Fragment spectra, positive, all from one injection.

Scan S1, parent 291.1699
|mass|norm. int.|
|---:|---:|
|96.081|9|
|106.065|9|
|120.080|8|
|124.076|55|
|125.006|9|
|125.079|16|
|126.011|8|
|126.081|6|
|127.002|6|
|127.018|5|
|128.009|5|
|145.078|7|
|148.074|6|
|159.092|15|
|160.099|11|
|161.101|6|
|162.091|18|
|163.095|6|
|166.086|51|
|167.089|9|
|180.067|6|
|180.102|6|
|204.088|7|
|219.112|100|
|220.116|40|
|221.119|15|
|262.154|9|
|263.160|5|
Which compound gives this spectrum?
Tentative formulas, best first: C16H23N2O3+ (score 0.46, explains 77%). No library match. It comes off at 3.8 min.

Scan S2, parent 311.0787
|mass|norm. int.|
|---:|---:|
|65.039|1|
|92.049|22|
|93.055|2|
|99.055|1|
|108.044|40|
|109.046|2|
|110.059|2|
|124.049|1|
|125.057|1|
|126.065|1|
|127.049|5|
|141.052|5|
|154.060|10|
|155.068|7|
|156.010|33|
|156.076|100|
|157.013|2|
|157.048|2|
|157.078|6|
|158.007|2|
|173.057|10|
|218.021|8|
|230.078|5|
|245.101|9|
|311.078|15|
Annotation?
Likely Sulfadimethoxine, COc1cc(NS(=O)(=O)c2ccc(N)cc2)nc(OC)n1 (C12H14N4O4S, [M+H]+). Class: Benzene and substituted derivatives. It comes off at 4.3 min.
Ranked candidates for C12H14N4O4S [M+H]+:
  Sulfadimethoxine, COc1cc(NS(=O)(=O)c2ccc(N)cc2)nc(OC)n1 (0.79)
  sulphamoprine, COc1cc(OC)nc(NS(=O)(=O)c2ccc(N)cc2)n1 (0.09)
  Sulfadoxine, COc1ncnc(NS(=O)(=O)c2ccc(N)cc2)c1OC (0.05)
  other (0.07)
Peak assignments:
  92.049 C6H6N+ (piece *c1ccc(N)cc1)
  108.044 C6H6NO+
  127.049 C5H7N2O2+
  154.060 C6H8N3O2+ (piece *Nc1cc(OC)nc(OC)n1)
  156.076 C6H10N3O2+ (piece *Nc1cc(OC)nc(OC)n1)
  173.057 C6H9N2O4+
  245.101 C12H13N4O2+ (H2O2S lost)

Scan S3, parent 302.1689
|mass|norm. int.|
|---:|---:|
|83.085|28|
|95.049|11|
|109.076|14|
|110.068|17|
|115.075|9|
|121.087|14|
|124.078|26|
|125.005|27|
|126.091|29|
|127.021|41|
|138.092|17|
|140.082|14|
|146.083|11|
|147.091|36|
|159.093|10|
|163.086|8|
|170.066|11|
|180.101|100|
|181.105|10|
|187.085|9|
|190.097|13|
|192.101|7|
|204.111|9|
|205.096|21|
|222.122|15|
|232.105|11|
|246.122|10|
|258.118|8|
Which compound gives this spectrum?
Low-mass fragments fit 83.085 C6H11+. No formula scored well. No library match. It comes off at 4.0 min.

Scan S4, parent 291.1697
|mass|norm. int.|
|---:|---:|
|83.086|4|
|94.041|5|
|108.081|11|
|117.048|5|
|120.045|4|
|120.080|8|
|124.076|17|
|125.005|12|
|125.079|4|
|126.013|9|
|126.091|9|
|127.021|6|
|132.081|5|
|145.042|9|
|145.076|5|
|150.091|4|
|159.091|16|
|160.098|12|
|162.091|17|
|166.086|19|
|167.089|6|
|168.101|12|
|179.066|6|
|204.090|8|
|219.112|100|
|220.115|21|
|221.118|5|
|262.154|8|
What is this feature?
Tentative formulas, best first: C16H23N2O3+ (score 0.50, explains 74%). The first would be C16H22N2O3 as [M+H]+. Under C16H23N2O3+: peaks explained: 219.112 C12H15N2O2+, 168.101 C9H14NO2+, 166.086 C9H12NO2+, 162.091 C10H12NO+, 160.098 C7H14NO3+, 159.091 C10H11N2+, 150.091 C9H12NO+, 145.076 C9H9N2+, 132.081 C9H10N+, 126.091 C7H12NO+, 124.076 C7H10NO+, 120.080 C8H10N+, 120.045 C7H6NO+, 108.081 C7H10N+, 83.086 C6H11+. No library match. It comes off at 3.8 min.

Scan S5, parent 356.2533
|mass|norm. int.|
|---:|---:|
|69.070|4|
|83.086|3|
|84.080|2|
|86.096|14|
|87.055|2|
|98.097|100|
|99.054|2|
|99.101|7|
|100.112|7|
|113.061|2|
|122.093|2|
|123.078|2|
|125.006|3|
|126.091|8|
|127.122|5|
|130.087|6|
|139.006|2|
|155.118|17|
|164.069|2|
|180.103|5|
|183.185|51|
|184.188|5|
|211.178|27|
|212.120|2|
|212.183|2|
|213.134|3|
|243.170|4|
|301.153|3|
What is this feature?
Ion C18H34N3O4+, likely [M+H]+ of C18H33N3O4; structure open. It comes off at 4.1 min.
Peak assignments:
  86.096 C5H12N+
  98.097 C6H12N+
  100.112 C6H14N+
  126.091 C7H12NO+
  127.122 C7H15N2+
  130.087 C6H12NO2+
  155.118 C8H15N2O+
  180.103 C10H14NO2+
  183.185 C11H23N2+
  243.170 C12H23N2O3+

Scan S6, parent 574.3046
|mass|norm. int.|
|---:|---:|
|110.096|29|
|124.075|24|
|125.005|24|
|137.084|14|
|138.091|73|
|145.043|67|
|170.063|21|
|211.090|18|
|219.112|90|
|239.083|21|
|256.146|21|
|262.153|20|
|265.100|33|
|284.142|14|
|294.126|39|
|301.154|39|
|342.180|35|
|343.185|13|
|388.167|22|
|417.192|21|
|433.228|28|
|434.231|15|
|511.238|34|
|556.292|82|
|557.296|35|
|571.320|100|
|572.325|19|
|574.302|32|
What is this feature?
Ion C29H44N5O5S+, likely [M+H]+ of C29H43N5O5S; structure open. It comes off at 3.8 min.
Peak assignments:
  110.096 C7H12N+
  124.075 C7H10NO+
  125.005 C6H5OS+
  138.091 C8H12NO+
  145.043 C5H9N2OS+
  170.063 C8H12NOS+
  511.238 C27H35N4O4S+ (C2H9NO lost)
  556.292 C29H42N5O4S+ (H2O lost)
  574.302 precursor

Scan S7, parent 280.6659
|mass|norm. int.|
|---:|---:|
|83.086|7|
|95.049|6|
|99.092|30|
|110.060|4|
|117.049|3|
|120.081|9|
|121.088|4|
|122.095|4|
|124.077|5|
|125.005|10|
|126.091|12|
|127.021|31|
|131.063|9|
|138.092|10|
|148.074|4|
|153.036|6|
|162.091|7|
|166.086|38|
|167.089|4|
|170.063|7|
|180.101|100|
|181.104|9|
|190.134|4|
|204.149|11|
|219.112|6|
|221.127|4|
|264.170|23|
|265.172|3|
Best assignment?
No formula scored well. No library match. It comes off at 4.0 min.

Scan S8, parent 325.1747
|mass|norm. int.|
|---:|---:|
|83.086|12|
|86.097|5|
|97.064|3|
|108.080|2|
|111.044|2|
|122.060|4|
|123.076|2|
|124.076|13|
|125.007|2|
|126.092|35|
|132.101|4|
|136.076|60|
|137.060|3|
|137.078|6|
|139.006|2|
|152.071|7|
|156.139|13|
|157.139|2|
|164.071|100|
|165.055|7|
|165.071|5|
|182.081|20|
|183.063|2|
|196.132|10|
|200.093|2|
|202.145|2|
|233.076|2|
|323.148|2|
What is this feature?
Tentative composition C16H25N2O5+. The call may need more than this one scan. It comes off at 3.7 min.
Peak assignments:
  83.086 C6H11+
  86.097 C5H12N+
  124.076 C7H10NO+
  126.092 C7H12NO+
  136.076 C8H10NO+
  152.071 C8H10NO2+
  156.139 C9H18NO+
  164.071 C9H10NO2+
  165.055 C9H9O3+
  182.081 C9H12NO3+
  196.132 C11H18NO2+

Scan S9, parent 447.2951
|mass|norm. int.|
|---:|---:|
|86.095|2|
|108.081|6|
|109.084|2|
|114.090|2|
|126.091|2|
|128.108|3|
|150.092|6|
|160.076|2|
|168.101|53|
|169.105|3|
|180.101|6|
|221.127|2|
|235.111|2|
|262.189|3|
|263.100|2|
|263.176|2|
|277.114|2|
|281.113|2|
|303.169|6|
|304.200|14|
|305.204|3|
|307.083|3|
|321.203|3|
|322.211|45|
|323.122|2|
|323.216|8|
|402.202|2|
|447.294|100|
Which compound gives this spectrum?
Tentative composition C24H39N4O4+. It comes off at 4.1 min.
Peak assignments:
  108.081 C7H10N+
  126.091 C7H12NO+
  128.108 C7H14NO+
  150.092 C9H12NO+
  160.076 C10H10NO+
  263.176 C15H23N2O2+
  303.169 C17H23N2O3+
  304.200 C17H26N3O2+
  322.211 C17H28N3O3+
  447.294 precursor

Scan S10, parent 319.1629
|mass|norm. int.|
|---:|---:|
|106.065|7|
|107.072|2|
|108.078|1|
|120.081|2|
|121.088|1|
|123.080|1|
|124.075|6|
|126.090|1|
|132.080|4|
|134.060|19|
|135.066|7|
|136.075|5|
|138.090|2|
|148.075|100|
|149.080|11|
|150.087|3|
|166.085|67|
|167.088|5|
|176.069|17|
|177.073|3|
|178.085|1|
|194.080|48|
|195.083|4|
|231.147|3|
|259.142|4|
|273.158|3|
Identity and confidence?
Ion C17H23N2O4+, likely [M+H]+ of C17H22N2O4; structure open. It comes off at 4.3 min.
Peak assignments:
  106.065 C7H8N+
  124.075 C7H10NO+
  132.080 C9H10N+
  134.060 C8H8NO+
  135.066 C5H11O4+
  136.075 C8H10NO+
  148.075 C9H10NO+
  166.085 C9H12NO2+
  176.069 C10H10NO2+
  194.080 C10H12NO3+

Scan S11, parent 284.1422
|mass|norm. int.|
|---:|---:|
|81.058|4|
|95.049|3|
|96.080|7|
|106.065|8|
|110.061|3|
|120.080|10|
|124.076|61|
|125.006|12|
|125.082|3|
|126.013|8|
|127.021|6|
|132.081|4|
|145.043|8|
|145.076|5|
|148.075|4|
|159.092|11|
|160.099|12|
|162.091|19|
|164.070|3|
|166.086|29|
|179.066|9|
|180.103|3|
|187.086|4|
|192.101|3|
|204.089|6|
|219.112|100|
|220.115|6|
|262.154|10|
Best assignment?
Tentative formulas, best first: C13H22N3O2S+ (score 0.23, explains 92%). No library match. It comes off at 3.8 min.

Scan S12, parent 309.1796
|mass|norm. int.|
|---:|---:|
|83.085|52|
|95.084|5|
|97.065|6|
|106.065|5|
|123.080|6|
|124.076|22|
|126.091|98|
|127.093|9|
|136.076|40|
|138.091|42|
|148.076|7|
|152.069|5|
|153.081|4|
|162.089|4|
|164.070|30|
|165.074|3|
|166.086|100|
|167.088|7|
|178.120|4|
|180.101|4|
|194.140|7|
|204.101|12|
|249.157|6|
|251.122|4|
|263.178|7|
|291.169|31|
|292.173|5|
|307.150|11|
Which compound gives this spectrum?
Tentative composition C16H25N2O4+. The call may need more than this one scan. It comes off at 3.9 min.
Peak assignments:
  83.085 C6H11+
  95.084 C7H11+
  97.065 C6H9O+
  106.065 C7H8N+
  124.076 C7H10NO+
  126.091 C7H12NO+
  136.076 C8H10NO+
  138.091 C8H12NO+
  148.076 C9H10NO+
  152.069 C8H10NO2+
  164.070 C9H10NO2+
  166.086 C9H12NO2+
  194.140 C8H20NO4+
  204.101 C12H14NO2+
  263.178 C15H23N2O2+ (CH2O2 lost)
  291.169 C16H23N2O3+ (H2O lost)

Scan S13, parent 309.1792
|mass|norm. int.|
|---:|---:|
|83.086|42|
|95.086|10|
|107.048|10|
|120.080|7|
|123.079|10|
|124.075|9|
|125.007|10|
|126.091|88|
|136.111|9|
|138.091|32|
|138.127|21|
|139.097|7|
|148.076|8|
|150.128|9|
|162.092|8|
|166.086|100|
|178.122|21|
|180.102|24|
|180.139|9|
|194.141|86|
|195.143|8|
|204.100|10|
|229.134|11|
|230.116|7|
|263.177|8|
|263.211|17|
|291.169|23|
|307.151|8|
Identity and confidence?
Precursor loses H2O to 291.169. Tentative formulas, best first: C16H25N2O4+ (score 0.57, explains 89%). The first would be C16H24N2O4 as [M+H]+. Under C16H25N2O4+: fragment formulas: 291.169 C16H23N2O3+, 263.177 C15H23N2O2+, 230.116 C14H16NO2+, 229.134 C14H17N2O+, 194.141 C8H20NO4+, 180.139 C11H18NO+, 180.102 C10H14NO2+, 178.122 C11H16NO+, 166.086 C9H12NO2+, 162.092 C10H12NO+, 150.128 C10H16N+, 148.076 C9H10NO+, 138.127 C9H16N+, 138.091 C8H12NO+, 136.111 C9H14N+, 126.091 C7H12NO+, 124.075 C7H10NO+, 120.080 C8H10N+, 107.048 C7H7O+, 95.086 C7H11+, 83.086 C6H11+. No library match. It comes off at 4.1 min.

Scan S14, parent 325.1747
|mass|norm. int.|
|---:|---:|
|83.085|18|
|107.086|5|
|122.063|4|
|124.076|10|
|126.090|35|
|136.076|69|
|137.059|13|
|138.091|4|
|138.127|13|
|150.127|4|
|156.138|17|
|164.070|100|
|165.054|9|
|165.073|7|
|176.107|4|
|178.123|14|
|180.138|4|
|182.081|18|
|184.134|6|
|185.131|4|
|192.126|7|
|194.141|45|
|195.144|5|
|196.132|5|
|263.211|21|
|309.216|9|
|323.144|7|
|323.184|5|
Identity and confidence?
Tentative composition C16H25N2O5+. The call may need more than this one scan. It comes off at 3.7 min.
Peak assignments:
  83.085 C6H11+
  107.086 C8H11+
  124.076 C7H10NO+
  126.090 C7H12NO+
  136.076 C8H10NO+
  137.059 C8H9O2+
  138.091 C8H12NO+
  138.127 C9H16N+
  150.127 C10H16N+
  156.138 C9H18NO+
  164.070 C9H10NO2+
  165.054 C9H9O3+
  178.123 C11H16NO+
  180.138 C11H18NO+
  182.081 C9H12NO3+
  184.134 C10H18NO2+
  194.141 C8H20NO4+
  196.132 C11H18NO2+

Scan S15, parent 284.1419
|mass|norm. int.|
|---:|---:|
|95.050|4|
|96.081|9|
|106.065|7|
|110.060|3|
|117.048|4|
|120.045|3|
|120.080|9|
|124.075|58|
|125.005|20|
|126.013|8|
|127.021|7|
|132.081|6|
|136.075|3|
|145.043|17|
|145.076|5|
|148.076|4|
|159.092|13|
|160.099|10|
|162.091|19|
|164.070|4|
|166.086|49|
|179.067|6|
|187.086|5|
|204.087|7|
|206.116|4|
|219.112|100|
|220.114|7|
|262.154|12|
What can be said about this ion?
Tentative formulas, best first: C13H22N3O2S+ (score 0.19, explains 92%). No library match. It comes off at 3.8 min.

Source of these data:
Source: Homo sapiens
Acquired on: maXis
Preparation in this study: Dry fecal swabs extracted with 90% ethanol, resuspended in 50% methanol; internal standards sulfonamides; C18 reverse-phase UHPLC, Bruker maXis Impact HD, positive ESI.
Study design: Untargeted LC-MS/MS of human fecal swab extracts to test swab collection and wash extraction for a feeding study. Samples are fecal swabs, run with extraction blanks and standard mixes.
Sample: extract: 90% ethanol, resuspended in 50% methanol; method: C18 RP-UHPLC, positive ESI, Bruker maXis Impact HD; material: feces (swab extract)
Dataset: feeding study
Repository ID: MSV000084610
